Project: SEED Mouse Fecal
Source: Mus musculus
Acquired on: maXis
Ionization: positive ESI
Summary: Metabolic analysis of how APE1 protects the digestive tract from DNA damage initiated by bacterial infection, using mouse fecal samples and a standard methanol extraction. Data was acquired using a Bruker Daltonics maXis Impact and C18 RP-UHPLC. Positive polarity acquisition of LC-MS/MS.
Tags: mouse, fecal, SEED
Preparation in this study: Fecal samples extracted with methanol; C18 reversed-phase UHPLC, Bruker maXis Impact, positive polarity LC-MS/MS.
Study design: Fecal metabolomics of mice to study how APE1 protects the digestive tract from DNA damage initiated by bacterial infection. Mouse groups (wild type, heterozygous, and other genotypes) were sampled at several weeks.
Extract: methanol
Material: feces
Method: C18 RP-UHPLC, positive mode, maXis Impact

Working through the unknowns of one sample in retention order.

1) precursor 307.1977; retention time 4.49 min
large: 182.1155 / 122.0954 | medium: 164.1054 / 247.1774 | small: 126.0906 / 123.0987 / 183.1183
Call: Neutral losses: C2H4O2 to 247.1774. Low-mass fragments fit 122.0954 C8H12N+.

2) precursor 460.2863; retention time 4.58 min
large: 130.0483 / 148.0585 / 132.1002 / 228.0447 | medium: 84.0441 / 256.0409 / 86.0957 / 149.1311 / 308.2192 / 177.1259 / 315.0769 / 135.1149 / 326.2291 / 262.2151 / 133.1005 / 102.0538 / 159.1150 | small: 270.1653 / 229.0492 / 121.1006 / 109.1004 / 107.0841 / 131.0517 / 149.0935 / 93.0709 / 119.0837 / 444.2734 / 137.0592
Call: Tentative composition C23H42NO8+. A better scan would help confirm this.

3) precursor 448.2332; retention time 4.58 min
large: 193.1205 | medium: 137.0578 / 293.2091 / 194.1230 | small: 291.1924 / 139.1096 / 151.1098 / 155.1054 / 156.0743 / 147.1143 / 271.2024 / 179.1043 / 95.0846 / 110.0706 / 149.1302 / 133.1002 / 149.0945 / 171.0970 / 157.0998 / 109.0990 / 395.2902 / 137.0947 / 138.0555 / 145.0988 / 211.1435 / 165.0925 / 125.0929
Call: Low-mass fragments fit 110.0706 C5H8N3+, 95.0846 C7H11+.

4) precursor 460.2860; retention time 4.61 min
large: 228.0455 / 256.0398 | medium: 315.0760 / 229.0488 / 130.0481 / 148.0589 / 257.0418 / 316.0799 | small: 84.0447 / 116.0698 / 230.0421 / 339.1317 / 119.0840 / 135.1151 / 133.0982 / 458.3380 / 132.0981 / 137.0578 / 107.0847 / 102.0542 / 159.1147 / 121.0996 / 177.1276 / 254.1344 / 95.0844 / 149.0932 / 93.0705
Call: Low-mass fragments fit 116.0698 C5H10NO2+, 107.0847 C8H11+, 84.0447 C4H6NO+.

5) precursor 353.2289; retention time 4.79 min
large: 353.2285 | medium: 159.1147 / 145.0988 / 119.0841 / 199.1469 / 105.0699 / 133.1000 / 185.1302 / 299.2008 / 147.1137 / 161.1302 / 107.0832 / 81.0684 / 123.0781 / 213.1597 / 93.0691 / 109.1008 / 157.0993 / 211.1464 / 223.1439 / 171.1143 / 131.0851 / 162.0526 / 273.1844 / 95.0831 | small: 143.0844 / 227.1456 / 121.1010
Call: Tentative composition C20H33O5+. A better scan would help confirm this.

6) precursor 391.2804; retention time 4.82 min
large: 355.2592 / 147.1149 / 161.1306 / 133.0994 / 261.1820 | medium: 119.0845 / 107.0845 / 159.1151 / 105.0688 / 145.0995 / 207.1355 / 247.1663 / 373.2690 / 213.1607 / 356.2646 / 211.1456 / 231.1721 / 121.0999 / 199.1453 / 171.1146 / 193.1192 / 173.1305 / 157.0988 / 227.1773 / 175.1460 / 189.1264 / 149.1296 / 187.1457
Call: Neutral losses: H2O to 373.2690, 2 H2O to 355.2592. Low-mass fragments fit 119.0845 C9H11+, 107.0845 C8H11+, 105.0688 C8H9+.

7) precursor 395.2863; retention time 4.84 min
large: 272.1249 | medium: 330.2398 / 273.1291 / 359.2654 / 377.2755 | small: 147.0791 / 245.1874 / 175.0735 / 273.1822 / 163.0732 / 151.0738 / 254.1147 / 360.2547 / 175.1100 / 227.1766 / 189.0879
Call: Neutral losses: H2O to 377.2755, 2 H2O to 359.2654.

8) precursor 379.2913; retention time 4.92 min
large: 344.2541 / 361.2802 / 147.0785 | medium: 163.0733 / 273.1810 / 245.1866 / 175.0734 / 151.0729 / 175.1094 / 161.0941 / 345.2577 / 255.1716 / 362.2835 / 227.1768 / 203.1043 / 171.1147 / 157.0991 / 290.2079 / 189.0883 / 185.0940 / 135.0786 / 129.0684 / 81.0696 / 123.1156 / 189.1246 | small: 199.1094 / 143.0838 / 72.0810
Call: Neutral losses: H2O to 361.2802, H2O + NH3 to 344.2541. Low-mass fragments fit 123.1156 C9H15+, 81.0696 C6H9+, 72.0810 C4H10N+.

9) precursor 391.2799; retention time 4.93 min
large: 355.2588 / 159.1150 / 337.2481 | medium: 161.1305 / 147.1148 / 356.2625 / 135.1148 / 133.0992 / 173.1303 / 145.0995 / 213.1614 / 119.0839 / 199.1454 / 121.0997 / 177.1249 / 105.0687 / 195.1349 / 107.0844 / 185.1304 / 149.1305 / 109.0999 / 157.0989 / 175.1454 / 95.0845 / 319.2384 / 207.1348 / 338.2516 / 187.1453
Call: Neutral losses: 2 H2O to 355.2588, 3 H2O to 337.2481. Low-mass fragments fit 109.0999 C8H13+, 107.0844 C8H11+, 105.0687 C8H9+.

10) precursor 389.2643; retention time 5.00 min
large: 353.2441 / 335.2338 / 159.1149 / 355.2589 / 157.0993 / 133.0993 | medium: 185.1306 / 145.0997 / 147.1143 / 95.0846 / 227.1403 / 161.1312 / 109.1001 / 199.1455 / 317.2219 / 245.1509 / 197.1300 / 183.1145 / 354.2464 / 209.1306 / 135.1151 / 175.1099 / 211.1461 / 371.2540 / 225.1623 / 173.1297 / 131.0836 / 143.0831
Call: Tentatively CC(CCC(=O)O)C1CCC2C3C(=O)C(O)C4CC(O)CCC4(C)C3CCC12C or a related isomer (C24H38O5, [M+H-H2O]+). Some main peaks are unassigned, so the spectrum may be mixed.

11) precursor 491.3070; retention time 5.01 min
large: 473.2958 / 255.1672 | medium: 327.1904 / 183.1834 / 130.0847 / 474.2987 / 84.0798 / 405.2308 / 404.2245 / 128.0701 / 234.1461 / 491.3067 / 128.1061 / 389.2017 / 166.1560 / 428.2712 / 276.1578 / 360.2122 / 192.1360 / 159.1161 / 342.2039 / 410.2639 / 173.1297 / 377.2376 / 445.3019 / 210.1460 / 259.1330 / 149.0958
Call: Tentative composition C27H43N2O6+. A better scan would help confirm this.

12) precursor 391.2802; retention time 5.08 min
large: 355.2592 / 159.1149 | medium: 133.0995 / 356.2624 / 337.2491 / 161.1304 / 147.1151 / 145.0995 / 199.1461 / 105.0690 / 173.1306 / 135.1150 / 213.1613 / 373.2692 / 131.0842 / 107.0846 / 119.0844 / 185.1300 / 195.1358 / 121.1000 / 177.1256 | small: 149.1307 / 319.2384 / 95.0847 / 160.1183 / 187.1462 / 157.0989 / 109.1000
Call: Neutral losses: H2O to 373.2692, 2 H2O to 355.2592, 3 H2O to 337.2491. Low-mass fragments fit 131.0842 C10H11+, 107.0846 C8H11+, 105.0690 C8H9+.

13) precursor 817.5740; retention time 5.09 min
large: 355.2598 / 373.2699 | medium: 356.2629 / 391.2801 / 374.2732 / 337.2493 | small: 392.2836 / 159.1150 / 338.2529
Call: Tentative composition C48H81O10+. Some main peaks are unassigned, so the spectrum may be mixed.

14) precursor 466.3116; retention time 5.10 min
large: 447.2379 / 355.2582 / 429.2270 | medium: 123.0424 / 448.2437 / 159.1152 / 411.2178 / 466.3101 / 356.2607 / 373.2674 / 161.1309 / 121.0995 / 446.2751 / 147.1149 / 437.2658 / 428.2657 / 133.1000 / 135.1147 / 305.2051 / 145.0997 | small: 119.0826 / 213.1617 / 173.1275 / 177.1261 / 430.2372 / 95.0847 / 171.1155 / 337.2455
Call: Low-mass fragments fit 171.1155 C13H15+, 133.1000 C10H13+, 95.0847 C7H11+.

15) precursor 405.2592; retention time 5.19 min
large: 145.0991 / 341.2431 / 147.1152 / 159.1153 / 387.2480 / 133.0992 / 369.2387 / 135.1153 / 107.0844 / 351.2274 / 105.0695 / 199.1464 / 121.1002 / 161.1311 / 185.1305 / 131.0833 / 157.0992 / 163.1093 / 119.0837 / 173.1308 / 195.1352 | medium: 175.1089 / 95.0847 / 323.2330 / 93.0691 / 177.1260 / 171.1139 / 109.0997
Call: Neutral losses: H2O to 387.2480, 2 H2O to 369.2387, 3 H2O to 351.2274, CH2O2 + H2O to 341.2431. Low-mass fragments fit 159.1153 C12H15+, 107.0844 C8H11+, 105.0695 C8H9+.

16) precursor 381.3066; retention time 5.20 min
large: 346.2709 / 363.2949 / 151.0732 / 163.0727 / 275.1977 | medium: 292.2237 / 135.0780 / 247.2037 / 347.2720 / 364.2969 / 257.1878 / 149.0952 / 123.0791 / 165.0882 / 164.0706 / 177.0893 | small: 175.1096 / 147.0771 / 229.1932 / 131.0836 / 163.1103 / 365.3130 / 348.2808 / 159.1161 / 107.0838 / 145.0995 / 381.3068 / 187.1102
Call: Neutral losses: H2O to 363.2949. Low-mass fragments fit 159.1161 C12H15+.

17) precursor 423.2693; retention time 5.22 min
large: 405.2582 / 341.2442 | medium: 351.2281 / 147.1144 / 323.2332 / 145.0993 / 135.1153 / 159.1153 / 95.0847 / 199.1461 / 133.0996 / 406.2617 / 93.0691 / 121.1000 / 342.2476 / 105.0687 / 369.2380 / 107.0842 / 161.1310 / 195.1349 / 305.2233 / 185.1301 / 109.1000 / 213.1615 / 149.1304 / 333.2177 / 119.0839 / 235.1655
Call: Candidate ion formulas, none certain: C22H40NaO6+ 0.11. Neutral losses: H2O to 405.2582, 3 H2O to 369.2380. Low-mass fragments fit 159.1153 C12H15+, 95.0847 C7H11+, 93.0691 C7H9+.

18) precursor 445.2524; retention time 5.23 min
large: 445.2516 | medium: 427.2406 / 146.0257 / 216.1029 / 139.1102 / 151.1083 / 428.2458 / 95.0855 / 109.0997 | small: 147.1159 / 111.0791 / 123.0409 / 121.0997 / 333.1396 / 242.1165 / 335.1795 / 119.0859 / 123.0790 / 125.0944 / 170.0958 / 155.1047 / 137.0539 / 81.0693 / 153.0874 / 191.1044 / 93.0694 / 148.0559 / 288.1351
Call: Tentative composition C24H38NaO6+. A better scan would help confirm this.

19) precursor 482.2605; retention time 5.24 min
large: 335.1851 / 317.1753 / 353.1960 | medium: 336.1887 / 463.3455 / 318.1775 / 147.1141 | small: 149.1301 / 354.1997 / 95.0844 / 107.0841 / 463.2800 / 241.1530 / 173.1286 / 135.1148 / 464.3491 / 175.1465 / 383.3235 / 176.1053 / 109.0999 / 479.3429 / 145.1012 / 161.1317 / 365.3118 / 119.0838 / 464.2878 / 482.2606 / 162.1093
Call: Low-mass fragments fit 145.1012 C11H13+, 109.0999 C8H13+, 95.0844 C7H11+.
